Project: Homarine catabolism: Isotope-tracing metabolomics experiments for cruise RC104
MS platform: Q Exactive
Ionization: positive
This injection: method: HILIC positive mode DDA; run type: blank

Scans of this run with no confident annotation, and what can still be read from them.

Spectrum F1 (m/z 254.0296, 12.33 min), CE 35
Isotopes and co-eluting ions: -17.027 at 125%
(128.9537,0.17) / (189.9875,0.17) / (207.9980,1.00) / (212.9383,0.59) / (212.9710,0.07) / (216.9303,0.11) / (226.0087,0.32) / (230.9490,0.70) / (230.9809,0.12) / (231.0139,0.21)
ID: Likely inorganic or metal-containing ion.

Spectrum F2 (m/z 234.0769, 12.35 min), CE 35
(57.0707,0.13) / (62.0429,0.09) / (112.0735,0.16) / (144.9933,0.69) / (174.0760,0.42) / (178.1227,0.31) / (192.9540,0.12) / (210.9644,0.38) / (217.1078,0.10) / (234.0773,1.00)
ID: Composition C7H17NNaO4S+; not identified further. This ion alone may not settle the call. The spectrum may be mixed.

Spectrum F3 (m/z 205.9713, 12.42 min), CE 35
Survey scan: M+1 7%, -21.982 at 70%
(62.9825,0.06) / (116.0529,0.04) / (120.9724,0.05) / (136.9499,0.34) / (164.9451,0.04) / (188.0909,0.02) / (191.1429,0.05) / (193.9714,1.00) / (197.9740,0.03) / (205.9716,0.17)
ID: Likely inorganic or metal-containing ion.

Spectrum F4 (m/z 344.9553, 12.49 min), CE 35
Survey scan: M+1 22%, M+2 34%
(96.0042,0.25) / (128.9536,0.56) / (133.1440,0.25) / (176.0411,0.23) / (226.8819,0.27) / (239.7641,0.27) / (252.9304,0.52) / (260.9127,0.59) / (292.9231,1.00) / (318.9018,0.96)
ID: Likely inorganic or metal-containing ion.

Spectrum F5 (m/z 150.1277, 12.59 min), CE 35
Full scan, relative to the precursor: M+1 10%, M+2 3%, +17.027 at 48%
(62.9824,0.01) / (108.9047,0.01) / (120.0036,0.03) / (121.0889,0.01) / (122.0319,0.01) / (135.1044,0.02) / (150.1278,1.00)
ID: Ion formula probably C10H16N+.

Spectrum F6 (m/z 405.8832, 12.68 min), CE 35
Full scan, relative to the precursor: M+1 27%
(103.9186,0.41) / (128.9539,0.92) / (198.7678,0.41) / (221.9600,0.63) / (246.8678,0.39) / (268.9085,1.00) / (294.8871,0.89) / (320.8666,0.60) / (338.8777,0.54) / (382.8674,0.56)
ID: Likely inorganic or metal-containing ion.

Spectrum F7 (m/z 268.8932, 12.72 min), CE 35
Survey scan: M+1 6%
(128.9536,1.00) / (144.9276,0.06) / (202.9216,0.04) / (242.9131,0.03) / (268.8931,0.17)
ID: Likely inorganic or metal-containing ion.

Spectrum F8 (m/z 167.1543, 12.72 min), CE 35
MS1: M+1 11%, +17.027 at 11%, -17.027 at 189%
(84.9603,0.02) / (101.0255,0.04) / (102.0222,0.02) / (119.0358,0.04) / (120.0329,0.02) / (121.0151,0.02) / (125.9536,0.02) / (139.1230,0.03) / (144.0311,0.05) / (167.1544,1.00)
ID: Composition C10H19N2+; not identified further. This ion alone may not settle the call.

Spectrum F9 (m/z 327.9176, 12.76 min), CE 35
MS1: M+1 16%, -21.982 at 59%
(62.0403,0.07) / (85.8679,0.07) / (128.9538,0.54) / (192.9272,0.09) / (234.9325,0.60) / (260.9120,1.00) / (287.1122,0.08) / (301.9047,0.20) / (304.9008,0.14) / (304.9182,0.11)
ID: Likely inorganic or metal-containing ion.

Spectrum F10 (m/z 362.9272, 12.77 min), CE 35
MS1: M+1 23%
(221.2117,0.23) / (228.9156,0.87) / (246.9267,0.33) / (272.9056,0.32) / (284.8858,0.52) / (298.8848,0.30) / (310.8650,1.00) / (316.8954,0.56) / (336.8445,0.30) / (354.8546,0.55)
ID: Likely inorganic or metal-containing ion.

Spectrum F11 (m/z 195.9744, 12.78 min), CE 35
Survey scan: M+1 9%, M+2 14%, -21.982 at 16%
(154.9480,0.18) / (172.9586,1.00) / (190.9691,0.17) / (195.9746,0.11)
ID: Likely inorganic or metal-containing ion.

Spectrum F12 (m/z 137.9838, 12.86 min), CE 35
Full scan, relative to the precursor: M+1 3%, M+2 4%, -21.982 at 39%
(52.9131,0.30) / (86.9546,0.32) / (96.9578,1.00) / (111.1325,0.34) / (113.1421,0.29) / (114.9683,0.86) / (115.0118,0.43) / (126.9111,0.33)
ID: Likely inorganic or metal-containing ion.

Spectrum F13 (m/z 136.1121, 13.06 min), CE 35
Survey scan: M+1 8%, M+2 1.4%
(62.9824,0.01) / (121.0890,0.01) = C8H11N+• / (136.1122,1.00) = C9H14N+ (precursor)
ID: Composition C9H14N+; not identified further. A better scan would help confirm this.

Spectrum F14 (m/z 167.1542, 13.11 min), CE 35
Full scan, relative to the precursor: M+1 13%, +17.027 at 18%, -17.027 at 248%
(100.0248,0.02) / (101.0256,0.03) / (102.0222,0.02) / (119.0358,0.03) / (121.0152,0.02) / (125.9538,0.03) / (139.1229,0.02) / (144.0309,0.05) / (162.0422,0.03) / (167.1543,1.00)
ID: Composition C10H19N2+; not identified further. This ion alone may not settle the call.

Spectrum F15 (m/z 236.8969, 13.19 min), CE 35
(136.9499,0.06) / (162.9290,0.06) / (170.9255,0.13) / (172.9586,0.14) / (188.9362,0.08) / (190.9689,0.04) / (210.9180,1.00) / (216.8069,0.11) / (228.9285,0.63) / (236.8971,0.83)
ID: Likely inorganic or metal-containing ion.

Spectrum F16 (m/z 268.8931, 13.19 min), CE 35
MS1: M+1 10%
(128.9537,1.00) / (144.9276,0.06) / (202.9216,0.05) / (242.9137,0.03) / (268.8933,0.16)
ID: Likely inorganic or metal-containing ion.

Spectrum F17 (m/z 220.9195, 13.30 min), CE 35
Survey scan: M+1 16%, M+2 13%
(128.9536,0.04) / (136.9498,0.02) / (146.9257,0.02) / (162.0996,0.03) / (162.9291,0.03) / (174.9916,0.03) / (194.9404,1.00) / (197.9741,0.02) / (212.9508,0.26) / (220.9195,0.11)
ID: Likely inorganic or metal-containing ion.

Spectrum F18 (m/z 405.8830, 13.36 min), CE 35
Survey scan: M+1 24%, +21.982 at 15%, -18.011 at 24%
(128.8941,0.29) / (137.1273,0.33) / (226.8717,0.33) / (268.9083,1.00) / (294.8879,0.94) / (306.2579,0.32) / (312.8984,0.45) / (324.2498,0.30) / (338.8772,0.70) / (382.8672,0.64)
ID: Likely inorganic or metal-containing ion.

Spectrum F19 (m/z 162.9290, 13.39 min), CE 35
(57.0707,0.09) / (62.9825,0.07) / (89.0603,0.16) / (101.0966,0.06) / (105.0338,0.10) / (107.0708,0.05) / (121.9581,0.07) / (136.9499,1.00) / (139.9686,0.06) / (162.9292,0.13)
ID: Formula: undetermined. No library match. The spectrum may be mixed.

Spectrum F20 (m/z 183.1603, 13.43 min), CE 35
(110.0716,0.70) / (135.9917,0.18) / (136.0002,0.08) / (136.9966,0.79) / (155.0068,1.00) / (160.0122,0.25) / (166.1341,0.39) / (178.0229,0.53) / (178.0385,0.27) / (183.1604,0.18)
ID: Composition C9H19N4+; not identified further. Some main peaks are unassigned, so the spectrum may be mixed. The spectrum may be mixed.

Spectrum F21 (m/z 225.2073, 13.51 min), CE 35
(70.0657,0.22) = C4H8N+ / (96.0813,1.00) = C6H10N+ / (134.9989,0.25) / (139.1228,0.19) = C8H15N2+ / (153.0094,0.21) / (158.0149,0.38) / (176.0257,0.35) / (198.9330,0.16) / (208.1805,0.58) = C12H22N3+ / (225.2068,0.64) = C12H25N4+ (precursor)
ID: Ion formula probably C12H25N4+. This spectrum alone may not be enough to confirm it. The spectrum may be mixed.
Possible structures for C12H24N4 [M+H]+ (probability): CC1CC2NC(C)NC3NC(C)CC(N1)C23 0.17; 5,12-dimethyl-1,4,8,11-tetrazacyclotetradeca-4,11-diene, CC1=NCCNCCC(C)=NCCNCC1 0.11; CC1CC2NC(C)CC3NC(C)CC(N1)N32 0.04; other 0.68

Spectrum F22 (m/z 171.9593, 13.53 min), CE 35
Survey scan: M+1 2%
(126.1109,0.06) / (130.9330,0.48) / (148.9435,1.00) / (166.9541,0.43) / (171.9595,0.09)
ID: Likely inorganic or metal-containing ion.

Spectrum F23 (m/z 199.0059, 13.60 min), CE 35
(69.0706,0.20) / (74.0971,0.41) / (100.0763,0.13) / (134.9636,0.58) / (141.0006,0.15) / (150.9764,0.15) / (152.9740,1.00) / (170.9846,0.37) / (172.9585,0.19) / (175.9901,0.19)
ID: Formula: undetermined. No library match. The spectrum may be mixed.

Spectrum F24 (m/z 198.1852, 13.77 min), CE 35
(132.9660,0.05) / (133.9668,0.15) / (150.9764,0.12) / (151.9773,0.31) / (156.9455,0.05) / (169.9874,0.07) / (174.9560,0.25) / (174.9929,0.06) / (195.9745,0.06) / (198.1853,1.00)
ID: Likely inorganic or metal-containing ion. The spectrum may be mixed.

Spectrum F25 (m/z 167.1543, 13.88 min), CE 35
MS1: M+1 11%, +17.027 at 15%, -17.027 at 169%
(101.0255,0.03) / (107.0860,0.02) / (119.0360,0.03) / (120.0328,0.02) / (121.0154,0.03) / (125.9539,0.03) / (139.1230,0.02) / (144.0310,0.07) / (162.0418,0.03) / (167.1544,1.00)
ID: Composition C10H19N2+; not identified further. This ion alone may not settle the call.

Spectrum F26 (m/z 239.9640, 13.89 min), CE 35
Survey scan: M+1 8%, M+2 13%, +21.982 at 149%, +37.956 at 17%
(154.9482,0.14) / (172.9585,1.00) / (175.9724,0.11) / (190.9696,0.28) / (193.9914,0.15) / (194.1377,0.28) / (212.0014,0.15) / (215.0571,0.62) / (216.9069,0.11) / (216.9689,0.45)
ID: Likely inorganic or metal-containing ion.

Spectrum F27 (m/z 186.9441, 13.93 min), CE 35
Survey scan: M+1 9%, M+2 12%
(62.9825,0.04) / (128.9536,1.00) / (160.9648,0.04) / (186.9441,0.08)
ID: Likely inorganic or metal-containing ion.

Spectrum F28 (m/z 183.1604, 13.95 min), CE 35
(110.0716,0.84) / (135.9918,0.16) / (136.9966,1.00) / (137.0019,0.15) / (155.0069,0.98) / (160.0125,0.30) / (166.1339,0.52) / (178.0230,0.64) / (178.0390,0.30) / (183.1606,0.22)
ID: Composition C9H19N4+; not identified further. Some main peaks are unassigned, so the spectrum may be mixed. The spectrum may be mixed.

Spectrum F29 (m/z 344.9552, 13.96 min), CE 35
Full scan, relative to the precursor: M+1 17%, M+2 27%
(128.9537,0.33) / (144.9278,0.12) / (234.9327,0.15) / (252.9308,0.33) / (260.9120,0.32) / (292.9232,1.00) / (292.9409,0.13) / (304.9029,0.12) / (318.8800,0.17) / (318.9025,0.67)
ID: Likely inorganic or metal-containing ion.

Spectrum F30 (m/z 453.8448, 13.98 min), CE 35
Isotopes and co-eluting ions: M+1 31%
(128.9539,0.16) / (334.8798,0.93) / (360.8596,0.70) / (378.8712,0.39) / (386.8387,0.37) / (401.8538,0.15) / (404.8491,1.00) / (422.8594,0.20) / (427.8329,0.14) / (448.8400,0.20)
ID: Likely inorganic or metal-containing ion.

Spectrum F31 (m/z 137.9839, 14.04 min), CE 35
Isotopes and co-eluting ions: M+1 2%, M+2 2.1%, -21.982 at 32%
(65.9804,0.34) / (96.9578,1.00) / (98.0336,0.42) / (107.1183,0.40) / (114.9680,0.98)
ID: Likely inorganic or metal-containing ion.

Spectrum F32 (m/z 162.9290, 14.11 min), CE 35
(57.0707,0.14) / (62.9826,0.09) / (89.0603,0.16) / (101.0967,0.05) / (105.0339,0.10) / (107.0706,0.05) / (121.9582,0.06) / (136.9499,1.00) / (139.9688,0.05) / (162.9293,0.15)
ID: Formula: undetermined. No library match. The spectrum may be mixed.

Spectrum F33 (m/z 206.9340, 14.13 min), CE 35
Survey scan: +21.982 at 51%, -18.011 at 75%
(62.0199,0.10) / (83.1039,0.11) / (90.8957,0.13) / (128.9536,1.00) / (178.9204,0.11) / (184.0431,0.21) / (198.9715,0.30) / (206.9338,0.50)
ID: Likely inorganic or metal-containing ion.

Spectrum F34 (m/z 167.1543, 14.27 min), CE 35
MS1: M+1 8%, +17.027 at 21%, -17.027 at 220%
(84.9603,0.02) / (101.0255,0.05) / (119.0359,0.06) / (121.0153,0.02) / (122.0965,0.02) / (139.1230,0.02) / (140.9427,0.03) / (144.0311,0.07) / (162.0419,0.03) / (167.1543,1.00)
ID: Composition C10H19N2+; not identified further. This ion alone may not settle the call.
